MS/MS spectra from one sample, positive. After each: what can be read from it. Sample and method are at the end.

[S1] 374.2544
strong (>30%): 135.1168 [C10H15+] 153.1277 [C10H17O+] 374.2535 [C19H36NO6+ precursor]
medium (5-30%): 69.0697 [C5H9+] 81.0708 [C6H9+] 85.0287 [C4H5O2+] 93.0701 [C7H9+] 95.0854 [C7H11+] 97.0657 [C6H9O+] 107.0848 [C8H11+] 109.1016 [C8H13+] 127.1111 [C8H15O+] 136.1189 144.1023 [C7H14NO2+] 145.0491 [C6H9O4+] 171.1386 [C10H19O2+] 213.0778 297.1705 [C16H25O5+ (loss of C3H11NO)]
Call: C19H36NO6+; most likely C19H35NO6 as [M+H]+. No structure assigned. (p = 0.79). Retention 3.7 min.
Candidates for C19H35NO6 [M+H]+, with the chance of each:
- CCCCCC(O)C1CCC(CC(=O)OC(CC(=O)[O-])C[N+](C)(C)C)O1 (in silico) 0.12
- something else 0.88

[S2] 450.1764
strong (>30%): 149.0593 [C9H9O2+] 153.1279 [C10H17O+] 195.1020 [C11H15O3+] 274.1439 [C16H20NO3+]
medium (5-30%): 121.0648 [C8H9O+] 133.1016 [C10H13+] 135.1156 147.1175 [C11H15+] 161.1330 [C12H17+] 175.1503 189.0544 [C11H9O3+] 217.1585 [C15H21O+] 221.1562 223.1709 235.1687 [C15H23O2+] 237.1113 [C13H17O4+] 259.0977 276.1587 [C16H22NO3+]
Call: C22H28NO9+; most likely C22H27NO9 as [M+H]+. No structure assigned. Likely class: Organooxygen compounds. A better scan would help confirm this. (p = 0.92). Retention 3.8 min.
Candidates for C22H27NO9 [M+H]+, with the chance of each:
- O=C(O)C1OC(Oc2cc(C=CC=CC(=O)N3CCCCC3)ccc2O)C(O)C(O)C1O 0.16
- O=C(O)C1OC(Oc2ccc(C=CC=CC(=O)N3CCCCC3)cc2O)C(O)C(O)C1O (in silico) 0.05
- something else 0.79

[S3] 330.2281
strong (>30%): 109.1012 [C8H13+] 330.2285 [C17H32NO5+ precursor]
medium (5-30%): 67.0549 [C5H7+] 85.0292 [C4H5O2+] 110.1046 127.1118 [C8H15O+] 144.1017 [C7H14NO2+]
weak (<5%): 81.0705 83.0862 128.1155 145.0486 271.1551
Call: C17H32NO5+; most likely C17H31NO5 as [M+H]+. No structure assigned. (p = 0.89). Retention 3.8 min.

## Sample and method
Species: Homo sapiens
Mass spectrometer: maXis
Study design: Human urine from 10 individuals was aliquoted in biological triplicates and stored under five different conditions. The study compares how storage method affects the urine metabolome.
Run details: material: urine; treatment: storage in freezer for 1 month
Project: Urine Storage Study 5.16.22
MassIVE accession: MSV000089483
